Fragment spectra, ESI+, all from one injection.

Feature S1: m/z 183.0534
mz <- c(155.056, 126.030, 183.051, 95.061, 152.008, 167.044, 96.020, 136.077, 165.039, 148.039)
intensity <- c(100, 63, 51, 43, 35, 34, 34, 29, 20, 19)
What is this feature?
Tentatively 1-methyluric acid, Cn1c(=O)[nH]c2[nH]c(=O)[nH]c2c1=O or a related isomer (C6H6N4O3, [M+H]+). Confidence 0.55. tR 0.4 min.
Chance of each structure for C6H6N4O3 [M+H]+: 1-methyluric acid, Cn1c(=O)[nH]c2[nH]c(=O)[nH]c2c1=O: 0.23; 2-methoxy-7,9-dihydro-1H-purine-6,8-dione, COc1nc2[nH]c(=O)[nH]c2c(=O)[nH]1: 0.05; not listed: 0.72
Peak formulas, by exact mass: 95.061 C5H7N2+ loss of CN2O3; 96.020 C3H2N3O+ loss of C3H5NO2; 126.030 C4H4N3O2+ loss of C2H3NO; 155.056 C5H7N4O2+ loss of CO; 165.039 C6H5N4O2+ loss of H2O; 183.051 C6H7N4O3+ precursor

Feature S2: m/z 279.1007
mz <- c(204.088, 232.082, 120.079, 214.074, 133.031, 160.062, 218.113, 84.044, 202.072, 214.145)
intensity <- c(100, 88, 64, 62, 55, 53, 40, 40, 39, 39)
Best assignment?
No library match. No confident formula. tR 0.5 min.

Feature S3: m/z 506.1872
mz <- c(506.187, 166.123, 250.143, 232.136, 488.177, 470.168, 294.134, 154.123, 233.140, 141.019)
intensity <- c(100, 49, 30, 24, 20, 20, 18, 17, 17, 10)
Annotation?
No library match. No confident formula. Losses from the precursor: H2O to 488.177, 2 H2O to 470.168. Fragments with one fitting formula: 154.123 C9H16NO+. tR 1.3 min.

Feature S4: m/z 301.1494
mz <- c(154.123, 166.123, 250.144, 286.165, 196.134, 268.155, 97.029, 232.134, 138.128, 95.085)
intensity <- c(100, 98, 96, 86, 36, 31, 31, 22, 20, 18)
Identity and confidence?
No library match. No confident formula. Fragments with one fitting formula: 95.085 C7H11+. tR 1.4 min.

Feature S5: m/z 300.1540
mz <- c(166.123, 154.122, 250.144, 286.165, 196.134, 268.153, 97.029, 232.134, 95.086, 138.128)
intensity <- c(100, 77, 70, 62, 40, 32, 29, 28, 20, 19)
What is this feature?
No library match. No confident formula. Fragments with one fitting formula: 138.128 C9H16N+, 95.086 C7H11+. tR 1.4 min.

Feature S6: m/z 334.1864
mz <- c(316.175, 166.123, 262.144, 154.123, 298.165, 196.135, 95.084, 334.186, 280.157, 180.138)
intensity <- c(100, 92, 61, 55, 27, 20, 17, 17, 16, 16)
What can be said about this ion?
C15H28NO7+; most likely C15H27NO7 as [M+H]+. No structure assigned. Confidence 0.89. tR 1.5 min.
Peak formulas, by exact mass: 154.123 C9H16NO+; 166.123 C10H16NO+; 180.138 C11H18NO+; 196.135 C11H18NO2+; 262.144 C15H20NO3+ loss of H8O4; 298.165 C15H24NO5+ loss of 2 H2O; 316.175 C15H26NO6+ loss of H2O; 334.186 C15H28NO7+ precursor

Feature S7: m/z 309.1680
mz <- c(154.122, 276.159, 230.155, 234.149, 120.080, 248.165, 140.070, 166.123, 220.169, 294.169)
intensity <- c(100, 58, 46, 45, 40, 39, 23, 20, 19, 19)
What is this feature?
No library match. No confident formula. tR 2.6 min.

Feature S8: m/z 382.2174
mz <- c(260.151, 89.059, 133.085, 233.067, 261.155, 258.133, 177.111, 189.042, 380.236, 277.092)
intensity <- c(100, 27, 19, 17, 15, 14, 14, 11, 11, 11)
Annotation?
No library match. No confident formula. Fragments with one fitting formula: 89.059 C4H9O2+. tR 3.6 min.

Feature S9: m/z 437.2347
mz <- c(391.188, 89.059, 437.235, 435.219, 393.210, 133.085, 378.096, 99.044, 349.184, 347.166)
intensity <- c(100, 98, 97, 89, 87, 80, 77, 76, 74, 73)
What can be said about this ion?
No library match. No confident formula. Fragments with one fitting formula: 89.059 C4H9O2+. tR 3.7 min.

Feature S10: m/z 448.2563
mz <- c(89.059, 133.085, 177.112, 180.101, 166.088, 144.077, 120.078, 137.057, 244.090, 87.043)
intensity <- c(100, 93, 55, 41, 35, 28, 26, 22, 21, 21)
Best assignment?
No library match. No confident formula. Fragments with one fitting formula: 89.059 C4H9O2+, 87.043 C4H7O2+. tR 3.7 min.

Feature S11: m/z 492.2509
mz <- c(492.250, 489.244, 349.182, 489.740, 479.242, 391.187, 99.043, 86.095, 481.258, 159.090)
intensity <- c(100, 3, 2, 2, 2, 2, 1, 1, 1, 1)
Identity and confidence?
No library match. No confident formula. Fragments with one fitting formula: 86.095 C5H12N+. tR 3.8 min.

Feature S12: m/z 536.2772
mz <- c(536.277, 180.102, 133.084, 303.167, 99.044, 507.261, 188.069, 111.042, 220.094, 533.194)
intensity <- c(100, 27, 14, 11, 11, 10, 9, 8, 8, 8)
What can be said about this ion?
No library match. No confident formula. tR 3.9 min.

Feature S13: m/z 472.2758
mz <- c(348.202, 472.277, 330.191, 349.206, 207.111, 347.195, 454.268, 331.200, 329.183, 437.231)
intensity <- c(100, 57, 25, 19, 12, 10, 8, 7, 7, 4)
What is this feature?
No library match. No confident formula. tR 4.0 min.

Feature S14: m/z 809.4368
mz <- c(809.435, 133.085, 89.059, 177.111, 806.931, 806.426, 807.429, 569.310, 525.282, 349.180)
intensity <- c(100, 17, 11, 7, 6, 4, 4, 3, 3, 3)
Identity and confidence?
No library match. No confident formula. Fragments with one fitting formula: 89.059 C4H9O2+. tR 4.1 min.

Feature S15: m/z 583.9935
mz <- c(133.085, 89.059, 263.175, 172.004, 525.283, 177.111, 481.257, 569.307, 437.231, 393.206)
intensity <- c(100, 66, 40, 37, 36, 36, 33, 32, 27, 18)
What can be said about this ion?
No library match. No confident formula. Fragments with one fitting formula: 89.059 C4H9O2+. tR 4.2 min.

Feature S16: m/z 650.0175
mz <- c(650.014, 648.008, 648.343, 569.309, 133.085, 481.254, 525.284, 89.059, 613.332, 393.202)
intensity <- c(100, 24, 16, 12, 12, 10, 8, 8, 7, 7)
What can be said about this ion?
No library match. No confident formula. Fragments with one fitting formula: 89.059 C4H9O2+. tR 4.3 min.

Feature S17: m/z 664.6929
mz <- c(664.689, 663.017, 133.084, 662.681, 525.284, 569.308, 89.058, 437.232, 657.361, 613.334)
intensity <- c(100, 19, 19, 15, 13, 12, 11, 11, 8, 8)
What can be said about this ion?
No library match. No confident formula. Fragments with one fitting formula: 89.058 C4H9O2+. tR 4.3 min.

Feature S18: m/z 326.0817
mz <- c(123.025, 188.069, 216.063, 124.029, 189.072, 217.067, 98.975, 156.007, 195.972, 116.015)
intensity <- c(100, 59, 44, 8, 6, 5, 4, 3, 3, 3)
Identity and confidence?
Tentative composition C18H16NO3S+. Confidence 0.50. tR 4.4 min.
Peak formulas, by exact mass: 123.025 C7H7S+; 188.069 C11H10NO2+

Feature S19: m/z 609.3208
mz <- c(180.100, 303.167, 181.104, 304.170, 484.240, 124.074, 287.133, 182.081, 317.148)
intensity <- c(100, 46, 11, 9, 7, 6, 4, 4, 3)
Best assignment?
Tentative composition C33H43N4O7+. What was isolated is the M+2 isotope of that ion. Confidence 0.57. tR 4.4 min.

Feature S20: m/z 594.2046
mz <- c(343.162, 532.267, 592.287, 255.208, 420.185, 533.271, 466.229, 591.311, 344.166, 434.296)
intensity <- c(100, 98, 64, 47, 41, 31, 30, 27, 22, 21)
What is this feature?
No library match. No confident formula. tR 4.5 min.

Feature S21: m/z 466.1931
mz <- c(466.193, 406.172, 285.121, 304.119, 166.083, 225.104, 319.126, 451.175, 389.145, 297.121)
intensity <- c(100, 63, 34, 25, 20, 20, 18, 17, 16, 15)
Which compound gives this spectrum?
C25H28N3O6+; most likely C25H27N3O6 as [M+H]+. No structure assigned. Class: Tetrapyrroles and derivatives. This scan alone may not settle the call. Confidence 0.80. tR 4.6 min.
Chance of each structure for C25H27N3O6 [M+H]+: Uroerythrin, C=CC1=C(C)C(=O)N=C1C=c1[nH]c(=Cc2[nH]c(O)c(C)c2CCC(=O)O)c(CCC(=O)O)c1C: 0.21; C=CC1=C(C)C(=Cc2[nH]c(C=C3NC(=O)C(C)=C3CCC(=O)O)c(CCC(=O)O)c2C)NC1=O: 0.18; not listed: 0.61
Peak formulas, by exact mass: 225.104 C14H13N2O+; 304.119 C16H18NO5+; 319.126 C16H19N2O5+; 466.193 C25H28N3O6+ precursor

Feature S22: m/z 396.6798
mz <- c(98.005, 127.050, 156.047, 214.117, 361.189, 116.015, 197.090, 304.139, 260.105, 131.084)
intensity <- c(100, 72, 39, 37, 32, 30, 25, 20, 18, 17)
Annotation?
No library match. No confident formula. tR 4.7 min.

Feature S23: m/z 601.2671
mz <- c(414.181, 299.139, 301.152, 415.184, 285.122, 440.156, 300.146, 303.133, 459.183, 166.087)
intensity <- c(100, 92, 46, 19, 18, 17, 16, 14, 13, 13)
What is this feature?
Tentative composition C33H37N4O7+. This scan alone may not settle the call. Confidence 0.69. tR 4.9 min.
Peak formulas, by exact mass: 166.087 C9H12NO2+; 285.122 C16H17N2O3+; 299.139 C17H19N2O3+; 300.146 C14H22NO6+; 303.133 C16H19N2O4+; 414.181 C25H24N3O3+

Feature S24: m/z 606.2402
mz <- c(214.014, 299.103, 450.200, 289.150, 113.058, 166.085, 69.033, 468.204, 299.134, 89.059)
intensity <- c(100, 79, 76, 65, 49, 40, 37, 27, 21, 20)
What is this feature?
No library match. No confident formula. Fragments with one fitting formula: 89.059 C4H9O2+. tR 5.0 min.

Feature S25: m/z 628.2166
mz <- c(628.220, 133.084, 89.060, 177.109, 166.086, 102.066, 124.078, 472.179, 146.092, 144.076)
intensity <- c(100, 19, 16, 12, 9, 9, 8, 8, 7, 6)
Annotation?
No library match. No confident formula. Fragments with one fitting formula: 144.076 C5H10N3O2+, 89.060 C4H9O2+. tR 5.0 min.

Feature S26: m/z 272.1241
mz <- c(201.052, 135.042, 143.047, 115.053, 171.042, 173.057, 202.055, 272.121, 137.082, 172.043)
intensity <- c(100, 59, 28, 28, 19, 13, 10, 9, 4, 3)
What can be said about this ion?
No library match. Tentative formulas, best first: C11H18N3O5+ (score 0.52, explains 85%). The first would be C11H17N3O5 as [M+H]+. Under C11H18N3O5+: fragment formulas: 201.052 C7H9N2O5+, 115.053 C9H7+. tR 5.0 min.

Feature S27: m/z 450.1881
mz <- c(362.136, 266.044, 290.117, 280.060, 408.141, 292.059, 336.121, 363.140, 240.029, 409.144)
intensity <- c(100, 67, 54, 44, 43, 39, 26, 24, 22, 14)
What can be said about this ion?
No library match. Tentative formulas, best first: C21H28N3O8+ (score 0.14, explains 97%). Losses from the precursor: C3H6 to 408.141. tR 5.3 min.

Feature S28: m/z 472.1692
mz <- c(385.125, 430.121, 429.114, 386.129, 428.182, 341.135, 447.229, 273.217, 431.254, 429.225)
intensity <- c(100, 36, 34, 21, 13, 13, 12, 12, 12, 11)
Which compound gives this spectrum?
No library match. No confident formula. Losses from the precursor: C3H6 to 430.121. tR 5.3 min.

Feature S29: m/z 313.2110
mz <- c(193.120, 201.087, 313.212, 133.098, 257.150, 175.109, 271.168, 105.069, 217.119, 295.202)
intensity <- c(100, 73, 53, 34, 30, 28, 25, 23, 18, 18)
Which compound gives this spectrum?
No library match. Tentative formulas, best first: C16H29N2O4+ (score 0.76, explains 72%). The first would be C16H28N2O4 as [M+H]+. Under C16H29N2O4+: main product ions: 295.202 C16H27N2O3+, 257.150 C12H21N2O4+, 217.119 C9H17N2O4+, 201.087 C8H13N2O4+, 193.120 C7H17N2O4+, 175.109 C7H15N2O3+, 133.098 C5H13N2O2+, 105.069 C8H9+. Losses from the precursor: H2O to 295.202. tR 5.8 min.

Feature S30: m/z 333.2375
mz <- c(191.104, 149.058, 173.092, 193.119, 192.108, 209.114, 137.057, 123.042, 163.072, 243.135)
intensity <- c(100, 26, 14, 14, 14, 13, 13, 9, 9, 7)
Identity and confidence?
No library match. Tentative formulas, best first: C16H33N2O5+ (score 0.42, explains 59%). tR 6.0 min.

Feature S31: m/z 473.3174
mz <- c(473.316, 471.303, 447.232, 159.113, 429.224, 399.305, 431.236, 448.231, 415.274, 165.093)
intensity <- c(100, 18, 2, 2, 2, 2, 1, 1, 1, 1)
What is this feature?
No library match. Tentative formulas, best first: C31H41N2O2+ (score 0.11, explains 55%). tR 6.0 min.

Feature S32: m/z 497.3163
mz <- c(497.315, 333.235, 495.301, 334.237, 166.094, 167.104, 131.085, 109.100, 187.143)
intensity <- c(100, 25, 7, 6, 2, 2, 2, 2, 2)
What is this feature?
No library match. Tentative formulas, best first: C25H45N4O4S+ (score 0.11, explains 92%); C26H46N2O5P+ (score 0.08, explains 92%). tR 6.3 min.

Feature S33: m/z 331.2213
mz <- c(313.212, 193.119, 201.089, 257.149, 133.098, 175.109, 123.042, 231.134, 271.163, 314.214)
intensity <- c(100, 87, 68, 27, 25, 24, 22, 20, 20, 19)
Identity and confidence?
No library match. No confident formula. Losses from the precursor: H2O to 313.212. tR 6.4 min.

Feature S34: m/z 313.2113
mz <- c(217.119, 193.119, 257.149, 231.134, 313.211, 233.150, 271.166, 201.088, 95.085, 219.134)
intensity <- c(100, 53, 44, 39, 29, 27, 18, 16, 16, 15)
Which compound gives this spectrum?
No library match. Tentative formulas, best first: C16H29N2O4+ (score 0.42, explains 89%). Losses from the precursor: C3H6 to 271.166, C4H8 to 257.149. tR 6.4 min.

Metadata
Source: Homo sapiens
Acquired on: maXis
Preparation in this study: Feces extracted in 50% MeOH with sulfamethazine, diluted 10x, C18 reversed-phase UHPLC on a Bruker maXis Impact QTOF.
Run details: clinical group: HIV infection with opioid and methamphetamine addiction; material: feces; method: C18 RP-UHPLC, Bruker maXis Impact; treatment: no buffer; extract: 50% methanol
Title: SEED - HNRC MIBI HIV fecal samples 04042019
Keywords: CMI, SEED, HIV, fecal, Human
MassIVE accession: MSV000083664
